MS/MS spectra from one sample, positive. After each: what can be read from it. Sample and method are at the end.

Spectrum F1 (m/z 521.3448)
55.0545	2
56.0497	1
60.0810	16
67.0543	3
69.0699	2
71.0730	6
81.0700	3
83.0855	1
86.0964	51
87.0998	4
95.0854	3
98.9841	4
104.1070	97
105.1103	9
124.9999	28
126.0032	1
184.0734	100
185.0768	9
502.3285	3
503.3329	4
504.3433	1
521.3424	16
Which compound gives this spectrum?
C26H51NO7P+; most likely C26H50NO7P as [M+H]+. No structure assigned. What was isolated is the M+1 isotope of that ion. It comes off at 455 s.

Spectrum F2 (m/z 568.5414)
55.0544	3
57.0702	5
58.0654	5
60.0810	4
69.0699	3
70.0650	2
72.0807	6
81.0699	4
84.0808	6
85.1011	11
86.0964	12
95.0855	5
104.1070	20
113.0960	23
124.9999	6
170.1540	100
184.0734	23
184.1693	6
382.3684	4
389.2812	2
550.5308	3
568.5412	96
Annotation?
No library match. Formula candidates: C34H70N3O3+ (88% of fragment height). Small ions: 170.1540 C10H20NO+, 113.0960 C7H13O+, 104.1070 C5H14NO+, 95.0855 C7H11+, 86.0964 C5H12N+, 85.1011 C6H13+, 84.0808 C5H10N+, 72.0807 C4H10N+, 57.0702 C4H9+. It comes off at 458 s.

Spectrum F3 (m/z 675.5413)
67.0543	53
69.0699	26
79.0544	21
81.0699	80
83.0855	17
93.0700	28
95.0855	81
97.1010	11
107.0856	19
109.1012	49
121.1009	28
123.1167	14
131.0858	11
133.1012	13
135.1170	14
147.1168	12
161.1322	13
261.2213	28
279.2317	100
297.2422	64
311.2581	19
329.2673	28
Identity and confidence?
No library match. Formula candidates: C38H75O9+ (100% of fragment height). The first would be C38H74O9 as [M+H]+. If C38H75O9+: assigned ions: 329.2673 C19H37O4+, 311.2581 C19H35O3+, 297.2422 C18H33O3+, 279.2317 C18H31O2+, 261.2213 C18H29O+, 161.1322 C12H17+, 147.1168 C11H15+, 135.1170 C10H15+, 133.1012 C10H13+, 131.0858 C10H11+, 123.1167 C9H15+, 121.1009 C9H13+, 109.1012 C8H13+, 107.0856 C8H11+, 97.1010 C7H13+, 95.0855 C7H11+, 93.0700 C7H9+, 83.0855 C6H11+, 81.0699 C6H9+, 79.0544 C6H7+, 69.0699 C5H9+, 67.0543 C5H7+. It comes off at 465 s.

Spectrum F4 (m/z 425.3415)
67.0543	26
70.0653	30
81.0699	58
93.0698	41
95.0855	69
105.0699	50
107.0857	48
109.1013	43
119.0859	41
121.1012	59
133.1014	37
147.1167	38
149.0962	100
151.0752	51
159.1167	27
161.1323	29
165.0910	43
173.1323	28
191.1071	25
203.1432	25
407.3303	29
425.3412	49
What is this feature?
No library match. No formula scored well. Neutral losses: H2O to 407.3303. Small ions: 173.1323 C13H17+, 161.1323 C12H17+, 159.1167 C12H15+, 149.0962 C10H13O+, 147.1167 C11H15+, 133.1014 C10H13+, 121.1012 C9H13+, 119.0859 C9H11+, 109.1013 C8H13+, 107.0857 C8H11+, 105.0699 C8H9+, 95.0855 C7H11+, 93.0698 C7H9+, 81.0699 C6H9+, 70.0653 C4H8N+, 67.0543 C5H7+. It comes off at 469 s.

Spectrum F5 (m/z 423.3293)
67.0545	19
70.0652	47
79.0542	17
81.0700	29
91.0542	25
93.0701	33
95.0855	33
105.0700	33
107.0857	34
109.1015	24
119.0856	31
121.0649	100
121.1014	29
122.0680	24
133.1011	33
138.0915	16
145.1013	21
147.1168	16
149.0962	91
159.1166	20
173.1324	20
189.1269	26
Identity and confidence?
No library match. No formula scored well. Small ions: 173.1324 C13H17+, 159.1166 C12H15+, 149.0962 C10H13O+, 147.1168 C11H15+, 145.1013 C11H13+, 138.0915 C8H12NO+, 133.1011 C10H13+, 121.1014 C9H13+, 121.0649 C8H9O+, 119.0856 C9H11+, 109.1015 C8H13+, 107.0857 C8H11+, 105.0700 C8H9+, 95.0855 C7H11+, 93.0701 C7H9+, 91.0542 C7H7+, 81.0700 C6H9+, 79.0542 C6H7+, 70.0652 C4H8N+, 67.0545 C5H7+. It comes off at 475 s.

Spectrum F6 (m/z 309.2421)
55.0544	29	C4H7+
67.0544	40	C5H7+
69.0699	33	C5H9+
79.0543	32	C6H7+
81.0334	38	C5H5O+
81.0698	57	C6H9+
91.0543	14	C7H7+
93.0699	28	C7H9+
95.0491	20	C6H7O+
95.0854	27	C7H11+
97.1011	13	C7H13+
105.0700	22	C8H9+
107.0856	29	C8H11+
109.1013	13	C8H13+
121.1013	13	C9H13+
125.0964	13	C8H13O+
133.1012	18	C10H13+
137.0596	42	C8H9O2+
151.1117	31	C10H15O+
179.1432	16	C12H19O+
277.1800	25
277.2159	100	C18H29O2+ (CH4O lost)
Identity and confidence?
A weak lead: FA 18:3;O methyl ester, C19H32O3, [M+H]+. It comes off at 490 s.

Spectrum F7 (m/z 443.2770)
55.0545	45	C4H7+
57.0701	33	C4H9+
67.0544	34	C5H7+
69.0700	100	C5H9+
71.0856	19	C5H11+
81.0699	75	C6H9+
83.0855	46	C6H11+
93.0698	34	C7H9+
95.0855	75	C7H11+
97.1010	26	C7H13+
105.0701	20	C8H9+
107.0856	27	C8H11+
109.1012	49	C8H13+
119.0857	19	C9H11+
121.1015	19	C9H13+
123.1171	26	C9H15+
139.0752	54	C8H11O2+
149.0960	31	C10H13O+
151.0755	40	C9H11O2+
165.0909	80	C10H13O2+
191.1066	20	C12H15O2+
443.2750	30	C25H40NaO5+ precursor
What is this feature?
Ion formula probably C25H40NaO5+. It comes off at 498 s.

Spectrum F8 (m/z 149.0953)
65.0387	6	C5H5+ (C5H8O lost)
79.0543	59	C6H7+ (C4H6O lost)
85.9410	6
91.0540	8	C7H7+ (C3H6O lost)
93.0703	15	C7H9+ (C3H4O lost)
105.0697	7	C8H9+ (C2H4O lost)
108.0443	13
111.0433	11
112.1032	7
121.0284	23
121.0393	12
121.1014	11	C9H13+ (CO lost)
149.0961	100	C10H13O+ precursor
Identity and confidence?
C10H13O+; most likely C10H12O as [M+H]+. No structure assigned. It comes off at 503 s.
Structure candidates for C10H12O [M+H]+, most likely first: Cuminaldehyde, CC(C)c1ccc(C=O)cc1, p=0.22; 2-(2-methylcyclopenta-1,4-dien-1-yl)but-2-enal, CC=C(C=O)C1=C(C)CC=C1, p=0.03; not listed, p=0.75

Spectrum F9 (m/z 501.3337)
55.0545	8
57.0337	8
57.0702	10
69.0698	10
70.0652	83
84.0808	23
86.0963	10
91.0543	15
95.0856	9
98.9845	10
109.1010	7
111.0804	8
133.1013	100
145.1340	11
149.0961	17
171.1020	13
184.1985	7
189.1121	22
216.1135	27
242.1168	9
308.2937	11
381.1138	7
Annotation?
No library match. Formula candidates: C29H45N2O5+ (93% of fragment height); C26H49N2O5S+ (93% of fragment height). Small ions: 171.1020 C9H15O3+, 149.0961 C10H13O+, 145.1340 C7H17N2O+, 133.1013 C10H13+, 111.0804 C7H11O+, 109.1010 C8H13+, 95.0856 C7H11+, 91.0543 C7H7+, 86.0963 C5H12N+, 84.0808 C5H10N+, 70.0652 C4H8N+, 69.0698 C5H9+, 57.0702 C4H9+, 57.0337 C3H5O+, 55.0545 C4H7+. It comes off at 514 s.

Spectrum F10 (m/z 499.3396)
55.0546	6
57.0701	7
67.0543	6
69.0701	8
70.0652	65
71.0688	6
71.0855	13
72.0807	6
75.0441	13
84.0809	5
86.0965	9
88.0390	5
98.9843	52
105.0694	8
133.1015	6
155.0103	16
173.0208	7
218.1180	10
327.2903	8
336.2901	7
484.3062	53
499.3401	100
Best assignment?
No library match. No formula scored well. Small ions: 133.1015 C10H13+, 105.0694 C8H9+, 88.0390 C3H6NO2+, 86.0965 C5H12N+, 84.0809 C5H10N+, 75.0441 C3H7O2+, 72.0807 C4H10N+, 71.0855 C5H11+, 70.0652 C4H8N+, 69.0701 C5H9+, 67.0543 C5H7+, 57.0701 C4H9+, 55.0546 C4H7+. It comes off at 517 s.

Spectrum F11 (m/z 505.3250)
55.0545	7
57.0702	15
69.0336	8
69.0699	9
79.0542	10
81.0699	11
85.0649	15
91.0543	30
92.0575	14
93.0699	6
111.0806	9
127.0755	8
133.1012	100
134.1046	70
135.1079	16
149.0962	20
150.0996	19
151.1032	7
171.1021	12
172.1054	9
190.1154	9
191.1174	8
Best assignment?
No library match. No formula scored well. Small ions: 171.1021 C9H15O3+, 149.0962 C10H13O+, 133.1012 C10H13+, 127.0755 C7H11O2+, 111.0806 C7H11O+, 93.0699 C7H9+, 91.0543 C7H7+, 85.0649 C5H9O+, 81.0699 C6H9+, 79.0542 C6H7+, 69.0699 C5H9+, 69.0336 C4H5O+, 57.0702 C4H9+, 55.0545 C4H7+. It comes off at 517 s.

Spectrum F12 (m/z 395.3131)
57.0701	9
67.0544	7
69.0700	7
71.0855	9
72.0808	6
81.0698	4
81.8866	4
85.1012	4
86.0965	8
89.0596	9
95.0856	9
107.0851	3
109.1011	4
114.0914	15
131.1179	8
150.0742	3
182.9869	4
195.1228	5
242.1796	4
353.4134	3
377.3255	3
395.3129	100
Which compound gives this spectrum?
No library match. No formula scored well. Small ions: 131.1179 C6H15N2O+, 114.0914 C6H12NO+, 109.1011 C8H13+, 107.0851 C8H11+, 95.0856 C7H11+, 89.0596 C4H9O2+, 86.0965 C5H12N+, 85.1012 C6H13+, 81.0698 C6H9+, 72.0808 C4H10N+, 71.0855 C5H11+, 69.0700 C5H9+, 67.0544 C5H7+, 57.0701 C4H9+. It comes off at 530 s.

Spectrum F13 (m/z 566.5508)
55.0545	6	C4H7+
56.0499	6	C3H6N+
57.0701	7	C4H9+
60.0446	100	C2H6NO+
69.0699	14	C5H9+
70.0652	11	C4H8N+
71.0491	7	C4H7O+
79.0543	9	C6H7+
80.1094	6
81.0700	13	C6H9+
83.0854	7	C6H11+
86.0962	7	C5H12N+
95.0856	12	C7H11+
116.0708	8	C5H10NO2+
119.0853	8	C9H11+
145.0859	24	C7H13O3+
282.2792	18	C18H36NO+
300.2898	36	C18H38NO2+
300.8710	8
309.1038	7
310.3099	10	C20H40NO+
566.5517	48	C36H72NO3+ precursor
Identity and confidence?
A weak lead: Cer 36:0;O3, C36H73NO4, [M+H-H2O]+. It comes off at 543 s.

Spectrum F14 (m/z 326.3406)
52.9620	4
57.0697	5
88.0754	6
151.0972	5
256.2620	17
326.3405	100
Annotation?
Ion formula probably C21H44NO+. It comes off at 561 s.

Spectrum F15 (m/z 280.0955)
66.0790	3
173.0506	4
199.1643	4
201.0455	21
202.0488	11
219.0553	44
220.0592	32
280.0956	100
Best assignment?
Probably not a sample metabolite as such: calcium adduct ion, CaC11H18N3O3+. It comes off at 588 s.

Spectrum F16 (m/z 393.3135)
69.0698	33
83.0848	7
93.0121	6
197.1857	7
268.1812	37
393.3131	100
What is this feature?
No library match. Formula candidates: C28H41O+ (74% of fragment height). Small ions: 83.0848 C6H11+, 69.0698 C5H9+. It comes off at 595 s.

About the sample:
Species: Mus musculus
Instrument: Q Exactive
Sample: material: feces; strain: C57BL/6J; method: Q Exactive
Title: Hyperglycemic Gut Antibiotic Resilience
Keywords: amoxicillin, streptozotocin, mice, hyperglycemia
